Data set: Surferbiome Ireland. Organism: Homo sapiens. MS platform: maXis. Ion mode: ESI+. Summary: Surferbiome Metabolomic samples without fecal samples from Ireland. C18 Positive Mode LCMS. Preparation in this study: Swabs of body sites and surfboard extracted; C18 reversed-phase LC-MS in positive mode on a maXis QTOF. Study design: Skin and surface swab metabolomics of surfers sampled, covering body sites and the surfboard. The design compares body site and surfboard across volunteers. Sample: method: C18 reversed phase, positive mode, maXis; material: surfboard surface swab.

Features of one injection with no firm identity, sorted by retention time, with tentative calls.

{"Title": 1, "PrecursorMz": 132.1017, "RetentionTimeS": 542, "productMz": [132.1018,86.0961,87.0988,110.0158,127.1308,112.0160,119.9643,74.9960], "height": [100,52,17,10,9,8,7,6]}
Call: C6H14NO2+; most likely C6H13NO2 as [M+H]+. No structure assigned.

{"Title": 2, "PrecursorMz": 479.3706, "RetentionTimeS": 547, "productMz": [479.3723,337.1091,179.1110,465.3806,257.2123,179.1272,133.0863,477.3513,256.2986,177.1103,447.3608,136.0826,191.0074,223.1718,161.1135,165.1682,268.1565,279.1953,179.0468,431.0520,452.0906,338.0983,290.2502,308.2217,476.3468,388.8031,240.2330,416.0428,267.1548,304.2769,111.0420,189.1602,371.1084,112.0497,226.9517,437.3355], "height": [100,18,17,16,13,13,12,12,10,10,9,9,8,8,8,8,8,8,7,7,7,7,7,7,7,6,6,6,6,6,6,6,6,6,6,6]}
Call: Tentative composition C27H52NaO5+. This ion alone may not settle the call.

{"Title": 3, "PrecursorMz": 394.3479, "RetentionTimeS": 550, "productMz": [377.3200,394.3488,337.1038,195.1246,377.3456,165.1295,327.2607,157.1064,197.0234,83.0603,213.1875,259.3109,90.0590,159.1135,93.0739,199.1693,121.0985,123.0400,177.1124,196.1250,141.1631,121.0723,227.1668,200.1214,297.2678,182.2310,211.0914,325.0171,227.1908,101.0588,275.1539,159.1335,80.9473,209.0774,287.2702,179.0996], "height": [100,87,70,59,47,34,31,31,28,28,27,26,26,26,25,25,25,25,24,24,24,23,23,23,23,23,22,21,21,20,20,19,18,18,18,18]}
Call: Precursor loses NH3 to 377.3200. By mass alone: 141.1631 C10H21+, 83.0603 C4H7N2+. No confident formula. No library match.

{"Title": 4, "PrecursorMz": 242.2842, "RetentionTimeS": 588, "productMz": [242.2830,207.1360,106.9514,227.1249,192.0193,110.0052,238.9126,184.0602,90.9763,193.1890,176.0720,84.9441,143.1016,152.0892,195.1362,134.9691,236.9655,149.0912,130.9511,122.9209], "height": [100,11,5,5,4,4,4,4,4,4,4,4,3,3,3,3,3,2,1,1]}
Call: Tentative composition C16H36N+.

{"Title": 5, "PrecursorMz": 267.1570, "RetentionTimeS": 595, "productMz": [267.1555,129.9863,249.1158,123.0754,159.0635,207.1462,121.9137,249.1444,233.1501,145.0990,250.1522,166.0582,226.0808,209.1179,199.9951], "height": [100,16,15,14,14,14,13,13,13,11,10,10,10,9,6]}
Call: Tentative composition C13H24NaO4+. The call may need more than this one scan.

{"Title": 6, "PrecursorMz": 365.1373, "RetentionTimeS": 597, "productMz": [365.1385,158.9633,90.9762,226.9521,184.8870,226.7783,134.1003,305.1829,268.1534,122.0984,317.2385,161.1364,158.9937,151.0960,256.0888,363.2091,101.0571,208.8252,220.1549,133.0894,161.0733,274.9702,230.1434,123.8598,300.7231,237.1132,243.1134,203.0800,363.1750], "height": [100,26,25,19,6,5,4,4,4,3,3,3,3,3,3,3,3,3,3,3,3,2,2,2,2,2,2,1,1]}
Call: Tentative composition C20H22NaO5+. This ion alone may not settle the call.
